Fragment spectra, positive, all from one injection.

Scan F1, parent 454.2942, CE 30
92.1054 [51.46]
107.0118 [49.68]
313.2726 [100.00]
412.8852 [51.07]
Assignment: Ion formula probably C21H45NO7P+. A better scan would help confirm this. Elutes at 1.5 min.

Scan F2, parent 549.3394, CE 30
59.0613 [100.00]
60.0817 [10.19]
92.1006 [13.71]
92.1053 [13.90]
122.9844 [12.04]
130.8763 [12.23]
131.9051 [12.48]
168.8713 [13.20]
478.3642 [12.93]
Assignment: Low-mass fragments fit 60.0817 C3H10N+, 59.0613 C2H7N2+. Formula candidates: C25H50N4O7P+ (53% of fragment height). Elutes at 2.0 min.

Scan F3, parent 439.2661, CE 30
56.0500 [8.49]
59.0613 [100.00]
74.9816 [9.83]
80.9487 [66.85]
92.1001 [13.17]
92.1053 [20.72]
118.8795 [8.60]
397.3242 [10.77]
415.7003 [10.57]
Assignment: Low-mass fragments fit 59.0613 C2H7N2+, 56.0500 C3H6N+. The spectrum may be mixed. Elutes at 2.3 min.

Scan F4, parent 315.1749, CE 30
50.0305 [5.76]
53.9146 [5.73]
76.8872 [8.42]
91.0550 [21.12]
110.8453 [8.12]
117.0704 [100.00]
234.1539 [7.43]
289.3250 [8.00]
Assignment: Formula candidates: C23H23O+ (48% of fragment height). Under C23H23O+: fragments: 117.0704 C9H9+, 91.0550 C7H7+. Elutes at 1.5 min.

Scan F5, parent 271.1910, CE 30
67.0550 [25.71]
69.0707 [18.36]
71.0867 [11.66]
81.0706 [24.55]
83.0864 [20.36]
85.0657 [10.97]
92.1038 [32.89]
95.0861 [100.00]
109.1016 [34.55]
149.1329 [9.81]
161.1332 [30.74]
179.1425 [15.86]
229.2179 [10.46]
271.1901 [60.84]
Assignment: Low-mass fragments fit 149.1329 C11H17+, 109.1016 C8H13+, 95.0861 C7H11+, 85.0657 C5H9O+, 83.0864 C6H11+, 81.0706 C6H9+, 71.0867 C5H11+, 69.0707 C5H9+, 67.0550 C5H7+. Elutes at 1.6 min.

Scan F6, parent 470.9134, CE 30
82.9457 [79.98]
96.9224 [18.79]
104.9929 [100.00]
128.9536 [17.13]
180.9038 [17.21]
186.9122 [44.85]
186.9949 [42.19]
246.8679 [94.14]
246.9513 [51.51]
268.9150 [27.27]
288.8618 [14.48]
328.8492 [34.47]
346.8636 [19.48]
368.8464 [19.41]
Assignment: Reads as inorganic or metal-containing ion. Confidence 0.65. The spectrum may be mixed. Elutes at 0.3 min.

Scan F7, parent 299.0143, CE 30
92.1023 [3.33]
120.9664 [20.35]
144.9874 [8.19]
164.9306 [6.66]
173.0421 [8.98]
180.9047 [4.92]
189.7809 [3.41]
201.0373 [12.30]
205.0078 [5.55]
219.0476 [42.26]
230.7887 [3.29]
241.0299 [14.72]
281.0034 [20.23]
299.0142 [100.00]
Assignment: The ion is C6H13NaO10P+. Elutes at 0.2 min.

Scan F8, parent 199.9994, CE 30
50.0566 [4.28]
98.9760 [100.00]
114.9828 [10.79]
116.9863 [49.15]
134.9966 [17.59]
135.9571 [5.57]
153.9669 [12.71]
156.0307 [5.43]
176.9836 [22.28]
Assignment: Reads as inorganic or metal-containing ion. Confidence 0.80. The spectrum may be mixed. Elutes at 0.2 min.

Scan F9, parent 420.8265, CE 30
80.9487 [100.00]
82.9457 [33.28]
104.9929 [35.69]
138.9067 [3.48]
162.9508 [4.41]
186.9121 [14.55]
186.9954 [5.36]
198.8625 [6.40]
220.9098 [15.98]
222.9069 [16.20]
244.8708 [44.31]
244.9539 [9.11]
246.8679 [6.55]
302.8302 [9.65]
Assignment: Reads as inorganic or metal-containing ion. Confidence 0.80. Elutes at 0.3 min.

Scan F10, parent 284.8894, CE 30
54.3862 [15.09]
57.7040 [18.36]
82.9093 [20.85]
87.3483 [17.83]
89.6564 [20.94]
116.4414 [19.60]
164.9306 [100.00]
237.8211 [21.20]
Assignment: Reads as inorganic or metal-containing ion. A better scan would help confirm this. Confidence 0.78. The spectrum may be mixed. Elutes at 0.9 min.

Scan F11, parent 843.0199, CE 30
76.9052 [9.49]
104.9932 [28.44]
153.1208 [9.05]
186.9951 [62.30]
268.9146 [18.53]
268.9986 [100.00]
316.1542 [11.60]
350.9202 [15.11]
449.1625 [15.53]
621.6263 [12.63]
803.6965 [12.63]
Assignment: Reads as salt cluster ion (C20H30O20Na11+). Confidence 0.66. Elutes at 0.4 min.

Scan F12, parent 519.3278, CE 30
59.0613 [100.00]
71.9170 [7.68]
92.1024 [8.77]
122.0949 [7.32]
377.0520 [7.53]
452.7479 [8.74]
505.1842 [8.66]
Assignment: Low-mass fragments fit 59.0613 C2H7N2+. Formula candidates: C25H47N2O9+ (37% of fragment height). The spectrum may be mixed. Elutes at 2.1 min.

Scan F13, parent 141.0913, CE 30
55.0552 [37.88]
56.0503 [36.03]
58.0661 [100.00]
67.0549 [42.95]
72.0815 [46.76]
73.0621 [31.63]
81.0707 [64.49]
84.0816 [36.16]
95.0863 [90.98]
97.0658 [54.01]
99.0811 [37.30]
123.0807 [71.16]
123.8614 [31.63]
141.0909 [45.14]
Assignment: Precursor loses H2O to 123.0807, C2H2O to 99.0811, CH2O2 to 95.0863, C2H4O2 to 81.0707. Low-mass fragments fit 99.0811 C6H11O+, 97.0658 C6H9O+, 95.0863 C7H11+, 84.0816 C5H10N+, 81.0707 C6H9+, 72.0815 C4H10N+, 67.0549 C5H7+, 55.0552 C4H7+. The spectrum may be mixed. Elutes at 1.8 min.

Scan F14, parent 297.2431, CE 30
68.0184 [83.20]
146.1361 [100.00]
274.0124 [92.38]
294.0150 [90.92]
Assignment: The ion is C18H33O3+. A better scan would help confirm this. Much of the strong signal is not assigned to this ion. The spectrum may be mixed. Elutes at 1.2 min.

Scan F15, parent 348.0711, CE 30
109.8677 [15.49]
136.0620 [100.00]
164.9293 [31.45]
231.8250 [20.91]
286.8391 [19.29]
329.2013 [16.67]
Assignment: Ion formula probably C10H15N5O7P+. Much of the strong signal is not assigned to this ion. Elutes at 0.9 min.

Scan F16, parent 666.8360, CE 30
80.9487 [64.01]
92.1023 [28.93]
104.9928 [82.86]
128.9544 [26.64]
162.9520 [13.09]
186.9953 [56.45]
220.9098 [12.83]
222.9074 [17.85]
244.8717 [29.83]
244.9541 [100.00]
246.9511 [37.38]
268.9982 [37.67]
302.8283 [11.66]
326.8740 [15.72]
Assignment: Reads as inorganic or metal-containing ion. Confidence 0.65. Elutes at 0.3 min.

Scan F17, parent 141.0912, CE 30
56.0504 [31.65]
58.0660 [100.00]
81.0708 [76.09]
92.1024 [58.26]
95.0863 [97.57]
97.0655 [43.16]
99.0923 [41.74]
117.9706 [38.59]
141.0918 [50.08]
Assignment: Likely formula C8H12O2 ([M+H]+, ion C8H13O2+). The spectrum may be mixed. Elutes at 0.2 min.

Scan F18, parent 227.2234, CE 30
58.0659 [13.94] <C3H8N+>
62.9826 [37.35]
82.0659 [20.61] <C5H8N+>
84.0816 [100.00] <C5H10N+>
95.0861 [17.46] <C7H11+>
97.0655 [13.00]
109.1020 [14.67] <C8H13+>
121.1017 [22.29] <C9H13+>
127.1234 [72.27] <C7H15N2+>
135.1169 [16.42]
139.1234 [61.33] <C8H15N2+ loss of C4H12N2>
143.1545 [36.87] <C8H19N2+ loss of C4H8N2>
167.9581 [12.79]
227.2236 [48.80] <C12H27N4+ precursor>
Assignment: Likely formula C12H26N4 ([M+H]+, ion C12H27N4+). Confidence 0.86. The spectrum may be mixed. Elutes at 0.7 min.
Ranked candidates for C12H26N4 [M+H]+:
- 1,5,9,13-tetrazacyclohexadec-13-ene, C1=NCCCNCCCNCCCNCC1, p=0.11
- 1,4,8,11-tetrazabicyclo[6.6.2]hexadecane, C1CNCCN2CCCNCCN(C1)CC2, p=0.08
- 1,5,8,12-tetrazabicyclo[10.2.2]hexadecane, C1CNCCNCCCN2CCN(C1)CC2, p=0.04
- other, p=0.77

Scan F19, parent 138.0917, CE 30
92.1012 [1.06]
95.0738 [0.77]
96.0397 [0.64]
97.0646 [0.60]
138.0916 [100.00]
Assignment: Ion formula probably C8H12NO+. Elutes at 1.1 min.

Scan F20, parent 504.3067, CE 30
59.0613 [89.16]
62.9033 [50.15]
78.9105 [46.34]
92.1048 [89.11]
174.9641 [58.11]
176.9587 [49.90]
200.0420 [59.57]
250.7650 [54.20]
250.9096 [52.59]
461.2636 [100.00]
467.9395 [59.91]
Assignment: Ion formula probably C23H48NNaO7P+. Much of the strong signal is not assigned to this ion. Elutes at 1.9 min.

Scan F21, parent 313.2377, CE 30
62.9826 [38.96]
81.0712 [31.32] <C6H9+>
91.0548 [100.00] <C7H7+>
92.1053 [43.04]
95.0861 [56.84] <C7H11+>
120.0435 [28.39]
Assignment: Ion formula probably C18H33O4+. This spectrum alone may not be enough to confirm it. Confidence 0.81. The spectrum may be mixed. Elutes at 0.6 min.

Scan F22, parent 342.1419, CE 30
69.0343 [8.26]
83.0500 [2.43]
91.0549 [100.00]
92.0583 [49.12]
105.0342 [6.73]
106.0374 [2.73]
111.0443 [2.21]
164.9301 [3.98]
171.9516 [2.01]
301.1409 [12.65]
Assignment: The ion is C20H21O5+. The selected precursor is its M+1 isotope peak. Confidence 0.98. Elutes at 0.4 min.

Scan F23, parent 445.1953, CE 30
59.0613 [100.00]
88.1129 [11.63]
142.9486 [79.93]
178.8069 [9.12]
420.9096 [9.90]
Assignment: Low-mass fragments fit 88.1129 C5H14N+, 59.0613 C2H7N2+. The spectrum may be mixed. Elutes at 1.6 min.

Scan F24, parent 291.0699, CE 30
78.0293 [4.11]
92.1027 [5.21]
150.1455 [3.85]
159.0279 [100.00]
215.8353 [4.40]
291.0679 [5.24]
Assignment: Precursor loses C5H8O4 to 159.0279. Formula candidates: C16H11N4S+ (54% of fragment height). Elutes at 0.2 min.

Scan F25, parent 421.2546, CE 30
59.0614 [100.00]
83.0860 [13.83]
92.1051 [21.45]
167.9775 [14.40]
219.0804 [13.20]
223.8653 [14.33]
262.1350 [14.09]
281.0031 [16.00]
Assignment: Low-mass fragments fit 83.0860 C6H11+, 59.0614 C2H7N2+. The spectrum may be mixed. Elutes at 2.3 min.

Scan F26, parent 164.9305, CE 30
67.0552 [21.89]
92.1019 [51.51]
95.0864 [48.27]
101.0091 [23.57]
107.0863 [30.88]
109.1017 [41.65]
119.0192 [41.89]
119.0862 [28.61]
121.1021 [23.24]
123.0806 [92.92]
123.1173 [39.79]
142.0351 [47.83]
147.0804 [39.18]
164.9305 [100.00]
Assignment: Unknown. The spectrum may be mixed. Elutes at 1.9 min.

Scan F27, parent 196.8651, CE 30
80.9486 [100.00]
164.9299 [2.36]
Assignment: Reads as salt cluster ion (Cl3Na4+). Confidence 0.97. Elutes at 0.3 min.

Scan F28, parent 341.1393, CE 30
52.6698 [15.72]
53.3484 [15.65]
61.9289 [17.92]
66.6979 [19.74]
91.0552 [100.00] <C7H7+>
Assignment: Ion formula probably C20H21O5+. A better scan would help confirm this. Confidence 0.87. The spectrum may be mixed. Elutes at 1.0 min.

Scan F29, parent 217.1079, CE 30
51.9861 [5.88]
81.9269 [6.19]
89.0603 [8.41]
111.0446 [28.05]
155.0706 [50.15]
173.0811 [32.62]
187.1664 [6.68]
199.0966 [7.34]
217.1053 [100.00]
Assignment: Low-mass fragments fit 89.0603 C4H9O2+. Elutes at 1.4 min.

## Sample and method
Source: Homo sapiens
Acquired on: Thermo Q Exactive Orbitrap
Sample metadata: method: positive ion mode, C18 reversed phase; strain: A375; material: melanoma cells; extract: methanol; chromatography: Reversed phase; Phenomenex Kinetex C18 (30 x 2.1mm,1.7 um)
Dataset: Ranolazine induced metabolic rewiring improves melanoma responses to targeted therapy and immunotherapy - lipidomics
